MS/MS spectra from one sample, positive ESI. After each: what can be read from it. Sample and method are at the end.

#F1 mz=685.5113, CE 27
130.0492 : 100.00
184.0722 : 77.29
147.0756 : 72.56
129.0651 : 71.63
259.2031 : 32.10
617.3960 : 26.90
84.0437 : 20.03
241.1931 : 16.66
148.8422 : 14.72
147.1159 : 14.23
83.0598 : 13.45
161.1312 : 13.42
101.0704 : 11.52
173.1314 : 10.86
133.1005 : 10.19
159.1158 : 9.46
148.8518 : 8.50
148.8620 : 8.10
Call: Small ions: 173.1314 C13H17+, 161.1312 C12H17+, 159.1158 C12H15+, 147.1159 C11H15+, 133.1005 C10H13+, 130.0492 C5H8NO3+, 101.0704 C4H9N2O+, 84.0437 C4H6NO+, 83.0598 C4H7N2+. No formula scored well. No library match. tR 9.1 min.

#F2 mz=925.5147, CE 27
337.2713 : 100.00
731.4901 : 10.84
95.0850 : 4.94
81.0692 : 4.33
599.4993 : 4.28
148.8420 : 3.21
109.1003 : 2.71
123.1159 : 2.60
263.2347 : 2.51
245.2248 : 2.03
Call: Likely DLCL 36:4, CCCCCC=CC=CCCCCCCCCC(=O)OCC(O)COP(=O)(O)OCC(O)COP(=O)(O)OCC(O)COC(=O)CCCCCCCCC=CC=CCCCCC or a close isomer (C45H82O15P2, [M+H]+). (p = 0.72). tR 9.1 min.
Chance of each structure for C45H82O15P2 [M+H]+: DLCL 36:4, CCCCCC=CC=CCCCCCCCCC(=O)OCC(O)COP(=O)(O)OCC(O)COP(=O)(O)OCC(O)COC(=O)CCCCCCCCC=CC=CCCCCC 0.38; other 0.62
Annotated peaks: 599.4993 C39H67O4+; 337.2713 C21H37O3+; 95.0850 C7H11+; 81.0692 C6H9+

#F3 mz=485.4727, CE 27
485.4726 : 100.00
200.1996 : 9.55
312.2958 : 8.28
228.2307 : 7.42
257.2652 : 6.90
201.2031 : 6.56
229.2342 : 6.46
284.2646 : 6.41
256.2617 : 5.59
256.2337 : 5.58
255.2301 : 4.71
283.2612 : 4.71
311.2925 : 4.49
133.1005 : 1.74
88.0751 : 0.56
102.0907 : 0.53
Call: Small ions: 133.1005 C10H13+, 88.0751 C4H10NO+. No formula scored well. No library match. tR 9.1 min.

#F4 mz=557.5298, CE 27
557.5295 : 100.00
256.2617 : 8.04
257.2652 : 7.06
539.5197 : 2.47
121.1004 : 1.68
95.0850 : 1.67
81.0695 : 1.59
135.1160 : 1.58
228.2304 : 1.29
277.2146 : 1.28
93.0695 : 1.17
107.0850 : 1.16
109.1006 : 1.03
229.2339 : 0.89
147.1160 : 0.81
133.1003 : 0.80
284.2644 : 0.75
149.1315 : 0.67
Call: Tentatively the lipid Cer 34:0;O3 (C34H69NO4, [M+H]+). What was isolated is the M+1 isotope of that ion. (p = 0.63). tR 9.1 min.

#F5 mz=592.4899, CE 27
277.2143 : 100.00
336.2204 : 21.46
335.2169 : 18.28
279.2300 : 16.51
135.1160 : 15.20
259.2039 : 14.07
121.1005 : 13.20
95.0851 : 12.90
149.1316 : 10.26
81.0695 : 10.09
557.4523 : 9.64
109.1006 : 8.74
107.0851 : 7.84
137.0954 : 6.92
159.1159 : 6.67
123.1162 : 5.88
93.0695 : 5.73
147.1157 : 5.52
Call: Likely formula C36H62O5 ([M+NH4]+, ion C36H66NO5+). (p = 0.82). tR 9.1 min.
Annotated peaks: 557.4523 C36H61O4+ (H2O + NH3 lost); 279.2300 C18H31O2+; 277.2143 C18H29O2+; 259.2039 C18H27O+; 159.1159 C12H15+; 149.1316 C11H17+; 147.1157 C11H15+; 137.0954 C9H13O+; 135.1160 C10H15+; 123.1162 C9H15+; 121.1005 C9H13+; 109.1006 C8H13+; 107.0851 C8H11+; 95.0851 C7H11+; 93.0695 C7H9+; 81.0695 C6H9+

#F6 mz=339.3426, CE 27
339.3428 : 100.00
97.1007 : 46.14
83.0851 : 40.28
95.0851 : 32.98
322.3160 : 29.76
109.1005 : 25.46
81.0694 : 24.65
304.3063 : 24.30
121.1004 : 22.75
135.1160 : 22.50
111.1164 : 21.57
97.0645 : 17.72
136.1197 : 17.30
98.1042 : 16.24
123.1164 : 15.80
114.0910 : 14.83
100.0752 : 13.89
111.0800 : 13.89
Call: Tentatively the lipid FA 22:1 amide (C22H43NO, [M+H]+). What was isolated is the M+1 isotope of that ion. (p = 0.87). tR 9.1 min.

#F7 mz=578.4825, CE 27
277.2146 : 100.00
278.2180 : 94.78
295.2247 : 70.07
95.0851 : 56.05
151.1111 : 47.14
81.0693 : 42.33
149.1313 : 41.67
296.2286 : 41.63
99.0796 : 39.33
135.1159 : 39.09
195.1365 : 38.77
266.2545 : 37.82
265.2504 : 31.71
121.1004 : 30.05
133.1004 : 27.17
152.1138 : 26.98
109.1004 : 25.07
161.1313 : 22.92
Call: Small ions: 161.1313 C12H17+, 149.1313 C11H17+, 135.1159 C10H15+, 133.1004 C10H13+, 121.1004 C9H13+, 109.1004 C8H13+, 95.0851 C7H11+, 81.0693 C6H9+. No formula scored well. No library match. tR 9.1 min.

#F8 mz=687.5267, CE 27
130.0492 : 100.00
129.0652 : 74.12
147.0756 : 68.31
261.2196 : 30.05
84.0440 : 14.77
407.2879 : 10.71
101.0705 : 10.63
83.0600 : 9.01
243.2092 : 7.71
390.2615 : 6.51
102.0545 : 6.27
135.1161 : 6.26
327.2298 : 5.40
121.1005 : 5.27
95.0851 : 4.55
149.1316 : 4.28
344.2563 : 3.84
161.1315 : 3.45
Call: [M+H]+ of C41H70N2O6; a weak lead is CCCCCC=CCC=CCCCCCCCC(=O)OC(C)CCCC=CCC=CCCCCCCCC(=O)NC(CCC(N)=O)C(=O)O or something close to it. (p = 0.52). tR 9.1 min.
Chance of each structure for C41H70N2O6 [M+H]+: CCCCCC=CCC=CCCCCCCCC(=O)OC(C)CCCC=CCC=CCCCCCCCC(=O)NC(CCC(N)=O)C(=O)O 0.29; CCCCCC=CCC=CCCCCCCCC(=O)OC(C=CCC=CCCCCC)CCCCCCC(=O)NC(CCC(N)=O)C(=O)O (in silico) 0.04; other 0.67
Annotated peaks: 407.2879 C23H39N2O4+; 390.2615 C23H36NO4+; 327.2298 C22H31O2+; 261.2196 C18H29O+; 243.2092 C18H27+; 149.1316 C11H17+; 147.0756 C5H11N2O3+; 135.1161 C10H15+; 130.0492 C5H8NO3+; 129.0652 C5H9N2O2+; 121.1005 C9H13+; 102.0545 C4H8NO2+; 101.0705 C4H9N2O+; 95.0851 C7H11+; 84.0440 C4H6NO+; 83.0600 C4H7N2+

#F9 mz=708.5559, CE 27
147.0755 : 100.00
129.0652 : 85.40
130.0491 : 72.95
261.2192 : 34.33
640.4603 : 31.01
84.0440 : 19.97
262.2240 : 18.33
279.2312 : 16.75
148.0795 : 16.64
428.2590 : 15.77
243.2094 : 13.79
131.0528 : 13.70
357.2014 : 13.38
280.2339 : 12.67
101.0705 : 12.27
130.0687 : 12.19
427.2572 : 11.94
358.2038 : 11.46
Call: Small ions: 130.0491 C5H8NO3+, 101.0705 C4H9N2O+, 84.0440 C4H6NO+. No formula scored well. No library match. tR 9.1 min.

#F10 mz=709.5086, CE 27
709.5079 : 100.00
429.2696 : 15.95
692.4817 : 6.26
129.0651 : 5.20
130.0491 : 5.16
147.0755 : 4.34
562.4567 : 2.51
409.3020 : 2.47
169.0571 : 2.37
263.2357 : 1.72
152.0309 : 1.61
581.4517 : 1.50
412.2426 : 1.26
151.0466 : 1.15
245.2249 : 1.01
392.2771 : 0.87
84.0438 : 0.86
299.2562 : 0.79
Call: Likely formula C41H70N2O6 ([M+Na]+, ion C41H70N2NaO6+). (p = 0.73). tR 9.1 min.
Chance of each structure for C41H70N2O6 [M+Na]+: CCCCCC=CCC=CCCCCCCCC(=O)OC(C)CCCC=CCC=CCCCCCCCC(=O)NC(CCC(N)=O)C(=O)O 0.35; other 0.65
Annotated peaks: 709.5079 C41H70N2NaO6+ precursor; 692.4817 C41H67NNaO6+ (NH3 lost); 412.2426 C23H35NNaO4+; 299.2562 C18H35O3+; 263.2357 C18H31O+; 245.2249 C18H29+; 169.0571 C5H10N2NaO3+; 152.0309 C5H7NNaO3+; 151.0466 C5H8N2NaO2+; 147.0755 C5H11N2O3+; 130.0491 C5H8NO3+; 129.0651 C5H9N2O2+; 84.0438 C4H6NO+

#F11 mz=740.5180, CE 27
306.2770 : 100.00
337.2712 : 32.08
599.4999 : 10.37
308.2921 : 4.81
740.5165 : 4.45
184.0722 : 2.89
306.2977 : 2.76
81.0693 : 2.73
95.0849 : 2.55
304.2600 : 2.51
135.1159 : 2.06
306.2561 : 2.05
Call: [M+H]+ of C41H74NO8P; a weak lead is LNAPE 18:2/N-18:2, CCCCCC=CCC=CCCCCCCCC(=O)NCCOP(=O)(O)OCC(O)COC(=O)CCCCCCCC=CCC=CCCCCC or something close to it. Class: Glycerophospholipids. (p = 0.63). tR 9.1 min.
Chance of each structure for C41H74NO8P [M+H]+: LNAPE 18:2/N-18:2, CCCCCC=CCC=CCCCCCCCC(=O)NCCOP(=O)(O)OCC(O)COC(=O)CCCCCCCC=CCC=CCCCCC 0.63; other 0.37
Annotated peaks: 740.5165 C41H75NO8P+ precursor; 599.4999 C39H67O4+ (C2H8NO4P lost); 337.2712 C21H37O3+; 308.2921 C20H38NO+; 306.2770 C20H36NO+

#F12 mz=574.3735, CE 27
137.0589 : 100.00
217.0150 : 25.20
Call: Likely formula C30H52O7S ([M+NH4]+, ion C30H56NO7S+). This scan alone may not settle the call. (p = 0.90). tR 9.1 min.
Chance of each structure for C30H52O7S [M+NH4]+: CCCCCCCCCCCCCCCCCCCCCC(=O)OCCc1ccc(O)c(OS(=O)(=O)O)c1 (in silico) 0.11; CCCCCCCCCCCCCCCCCCCCCC(=O)OCCc1ccc(OS(=O)(=O)O)c(O)c1 (in silico) 0.05; other 0.84
Annotated peaks: 217.0150 C8H9O5S+; 137.0589 C8H9O2+

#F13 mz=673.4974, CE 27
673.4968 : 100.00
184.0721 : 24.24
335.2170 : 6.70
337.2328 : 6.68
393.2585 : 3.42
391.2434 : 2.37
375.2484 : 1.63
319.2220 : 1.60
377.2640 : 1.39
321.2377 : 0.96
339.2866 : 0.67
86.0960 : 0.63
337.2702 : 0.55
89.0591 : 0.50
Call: Formula candidates: C39H70NaO7+ (96% of fragment height). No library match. tR 9.1 min.

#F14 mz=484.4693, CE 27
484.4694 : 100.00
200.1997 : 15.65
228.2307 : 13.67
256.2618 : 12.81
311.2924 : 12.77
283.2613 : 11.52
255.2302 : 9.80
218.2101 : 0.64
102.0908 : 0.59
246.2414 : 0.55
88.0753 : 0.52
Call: Formula candidates: C30H62NO3+ (100% of fragment height). The first would be C30H61NO3 as [M+H]+. If C30H62NO3+: fragment formulas: 311.2924 C20H39O2+, 283.2613 C18H35O2+, 256.2618 C16H34NO+, 255.2302 C16H31O2+, 228.2307 C14H30NO+, 218.2101 C12H28NO2+, 200.1997 C12H26NO+. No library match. tR 9.1 min.

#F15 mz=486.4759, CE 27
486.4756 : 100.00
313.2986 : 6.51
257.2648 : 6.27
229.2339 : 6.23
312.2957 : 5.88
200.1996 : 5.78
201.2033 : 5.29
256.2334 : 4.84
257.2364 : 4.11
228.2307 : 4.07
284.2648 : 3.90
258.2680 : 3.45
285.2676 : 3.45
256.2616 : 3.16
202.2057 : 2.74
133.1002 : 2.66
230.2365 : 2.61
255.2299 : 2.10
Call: Small ions: 133.1002 C10H13+. No formula scored well. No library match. tR 9.1 min.

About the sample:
Organism or sample type: Helicoverpa armigera
Mass spectrometer: Thermo Fusion Tribrid Orbitrap
Run details: material: whole larvae; medium: artificial diet; time: mid response (12-24 h); treatment: artificial diet (control); method: positive mode; chromatography: Reversed phase; ACQUITY UPLC HSS T3 (100 x 2.1mm,1.8um)
Dataset: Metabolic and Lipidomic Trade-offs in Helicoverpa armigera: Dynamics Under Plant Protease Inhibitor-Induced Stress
